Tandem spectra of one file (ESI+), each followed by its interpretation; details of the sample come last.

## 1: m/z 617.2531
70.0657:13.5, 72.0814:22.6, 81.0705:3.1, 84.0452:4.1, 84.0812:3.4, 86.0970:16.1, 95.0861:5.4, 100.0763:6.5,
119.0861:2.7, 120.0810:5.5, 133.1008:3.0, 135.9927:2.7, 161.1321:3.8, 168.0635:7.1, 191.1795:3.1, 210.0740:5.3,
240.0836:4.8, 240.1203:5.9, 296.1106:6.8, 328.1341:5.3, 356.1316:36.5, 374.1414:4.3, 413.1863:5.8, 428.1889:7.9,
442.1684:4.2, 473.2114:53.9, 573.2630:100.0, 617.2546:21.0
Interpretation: Neutral losses: CO2 to 573.2630. Fragments with one fitting formula: 120.0810 C8H10N+, 100.0763 C5H10NO+, 95.0861 C7H11+, 86.0970 C5H12N+, 72.0814 C4H10N+, 70.0657 C4H8N+. Commonly read as 86.0970 (leucine or isoleucine immonium), though other structures fit. No formula scored well. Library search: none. Eluted at 589 s.

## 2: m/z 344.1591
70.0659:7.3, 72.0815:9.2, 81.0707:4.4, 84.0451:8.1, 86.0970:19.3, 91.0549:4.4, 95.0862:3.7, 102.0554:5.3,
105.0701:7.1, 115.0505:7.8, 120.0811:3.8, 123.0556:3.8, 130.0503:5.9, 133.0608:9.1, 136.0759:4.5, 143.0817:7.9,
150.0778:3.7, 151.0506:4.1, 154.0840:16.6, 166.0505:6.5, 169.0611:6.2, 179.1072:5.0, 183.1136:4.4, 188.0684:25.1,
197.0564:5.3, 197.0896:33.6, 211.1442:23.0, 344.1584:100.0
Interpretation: Ranked ion formulas (unconfirmed): C16H21F3N3O2+ (75% of fragment height). The first would be C16H20F3N3O2 as [M+H]+. If C16H21F3N3O2+: fragments: 211.1442 C11H19N2O2+, 188.0684 C9H9F3N+, 183.1136 C9H15N2O2+, 179.1072 C11H15O2+, 154.0840 C6H11F3N+, 151.0506 C7H7N2O2+, 143.0817 C6H11N2O2+, 136.0759 C8H10NO+, 123.0556 C6H7N2O+, 120.0811 C8H10N+, 115.0505 C4H7N2O2+, 105.0701 C8H9+, 102.0554 C4H8NO2+, 95.0862 C7H11+, 86.0970 C5H12N+, 84.0451 C4H6NO+, 81.0707 C6H9+, 72.0815 C4H10N+, 70.0659 C4H8N+. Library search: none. Eluted at 588 s.

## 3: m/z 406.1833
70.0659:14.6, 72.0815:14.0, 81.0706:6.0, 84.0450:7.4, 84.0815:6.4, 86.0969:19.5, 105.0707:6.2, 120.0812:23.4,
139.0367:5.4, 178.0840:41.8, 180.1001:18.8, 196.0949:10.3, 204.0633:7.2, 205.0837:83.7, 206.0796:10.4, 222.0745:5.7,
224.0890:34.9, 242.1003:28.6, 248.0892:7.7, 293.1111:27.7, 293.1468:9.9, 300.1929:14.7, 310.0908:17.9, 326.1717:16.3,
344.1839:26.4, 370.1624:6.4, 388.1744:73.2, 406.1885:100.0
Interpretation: Neutral losses: H2O to 388.1744. Ranked ion formulas (unconfirmed): C19H29NNaO7+ (90% of fragment height). The first would be C19H29NO7 as [M+Na]+. If C19H29NNaO7+: peaks explained: 388.1744 C19H27NNaO6+, 344.1839 C18H27NNaO4+, 310.0908 C12H17NNaO7+, 300.1929 C17H27NNaO2+, 248.0892 C11H15NNaO4+, 242.1003 C9H17NNaO5+, 224.0890 C9H15NNaO4+, 222.0745 C9H13NNaO4+, 206.0796 C9H13NNaO3+, 205.0837 C10H14NaO3+, 204.0633 C9H11NNaO3+, 196.0949 C8H15NNaO3+, 180.1001 C8H15NNaO2+, 178.0840 C8H13NNaO2+, 139.0367 C5H8NaO3+, 120.0812 C8H10N+, 105.0707 C8H9+, 86.0969 C5H12N+, 84.0815 C5H10N+, 84.0450 C4H6NO+, 81.0706 C6H9+, 72.0815 C4H10N+, 70.0659 C4H8N+. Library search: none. Eluted at 583 s.

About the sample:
Mass spectrometer: Q Exactive
Medium: SY
Run type: medium control
Extract: PBS
Data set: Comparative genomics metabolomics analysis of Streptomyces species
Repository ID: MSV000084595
